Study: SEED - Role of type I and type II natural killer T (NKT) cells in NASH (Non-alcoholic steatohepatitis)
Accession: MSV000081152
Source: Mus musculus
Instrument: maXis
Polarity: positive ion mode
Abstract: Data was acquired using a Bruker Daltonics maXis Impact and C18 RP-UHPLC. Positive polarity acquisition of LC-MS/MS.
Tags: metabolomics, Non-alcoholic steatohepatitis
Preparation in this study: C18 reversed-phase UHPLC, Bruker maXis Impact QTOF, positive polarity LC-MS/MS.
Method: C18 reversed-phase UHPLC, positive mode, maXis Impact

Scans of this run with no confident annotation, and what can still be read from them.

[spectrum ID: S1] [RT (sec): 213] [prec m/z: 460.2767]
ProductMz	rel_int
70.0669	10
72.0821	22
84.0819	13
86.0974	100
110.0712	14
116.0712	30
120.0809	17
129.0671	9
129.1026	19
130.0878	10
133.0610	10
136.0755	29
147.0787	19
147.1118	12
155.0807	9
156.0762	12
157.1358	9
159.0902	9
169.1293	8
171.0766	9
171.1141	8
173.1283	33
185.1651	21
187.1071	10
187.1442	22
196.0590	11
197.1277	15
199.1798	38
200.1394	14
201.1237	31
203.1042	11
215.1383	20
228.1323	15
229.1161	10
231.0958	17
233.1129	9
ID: Small ions: 171.0766 C7H11N2O3+, 156.0762 C6H10N3O2+, 129.1026 C6H13N2O+, 120.0809 C8H10N+, 116.0712 C5H10NO2+, 110.0712 C5H8N3+. Often a marker: 120.0809 (phenylalanine immonium); isomers are possible.

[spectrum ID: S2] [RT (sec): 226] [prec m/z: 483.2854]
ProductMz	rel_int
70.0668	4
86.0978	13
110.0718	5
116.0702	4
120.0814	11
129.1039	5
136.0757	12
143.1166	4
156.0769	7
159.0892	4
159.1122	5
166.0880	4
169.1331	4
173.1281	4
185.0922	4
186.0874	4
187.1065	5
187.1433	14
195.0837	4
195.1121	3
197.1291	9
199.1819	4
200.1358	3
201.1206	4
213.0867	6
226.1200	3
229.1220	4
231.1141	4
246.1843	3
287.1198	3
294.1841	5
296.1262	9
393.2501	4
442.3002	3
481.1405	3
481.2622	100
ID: Small ions: 156.0769 C6H10N3O2+, 136.0757 C8H10NO+, 120.0814 C8H10N+.

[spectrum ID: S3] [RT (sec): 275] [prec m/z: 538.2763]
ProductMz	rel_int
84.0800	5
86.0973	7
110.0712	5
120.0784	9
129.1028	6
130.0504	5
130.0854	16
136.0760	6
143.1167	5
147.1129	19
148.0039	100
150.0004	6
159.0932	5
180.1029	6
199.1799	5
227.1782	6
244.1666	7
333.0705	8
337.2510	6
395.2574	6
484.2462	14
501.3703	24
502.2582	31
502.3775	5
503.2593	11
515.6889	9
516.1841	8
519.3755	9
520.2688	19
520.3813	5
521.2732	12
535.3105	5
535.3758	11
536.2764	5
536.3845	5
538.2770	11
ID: Mass differences fit 3 H2O to 484.2462. Small ions: 147.1129 C6H15N2O2+, 136.0760 C8H10NO+, 129.1028 C6H13N2O+.

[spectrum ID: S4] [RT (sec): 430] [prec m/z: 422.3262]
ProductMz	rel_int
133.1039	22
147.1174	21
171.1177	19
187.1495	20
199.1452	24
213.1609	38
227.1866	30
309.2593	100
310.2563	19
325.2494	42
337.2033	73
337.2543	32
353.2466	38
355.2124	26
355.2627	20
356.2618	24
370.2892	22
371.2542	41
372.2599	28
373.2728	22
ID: Best ion formula, uncertain: C25H44NO4+.

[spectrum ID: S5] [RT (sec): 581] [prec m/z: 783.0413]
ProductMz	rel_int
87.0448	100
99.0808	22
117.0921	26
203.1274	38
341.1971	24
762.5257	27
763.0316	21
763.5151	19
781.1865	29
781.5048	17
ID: Small ions: 99.0808 C6H11O+, 87.0448 C4H7O2+.

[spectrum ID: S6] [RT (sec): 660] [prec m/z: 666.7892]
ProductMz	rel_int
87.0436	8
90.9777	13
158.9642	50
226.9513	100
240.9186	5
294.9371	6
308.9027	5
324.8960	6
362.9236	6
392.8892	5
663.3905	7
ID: Reads as inorganic or metal-containing ion.
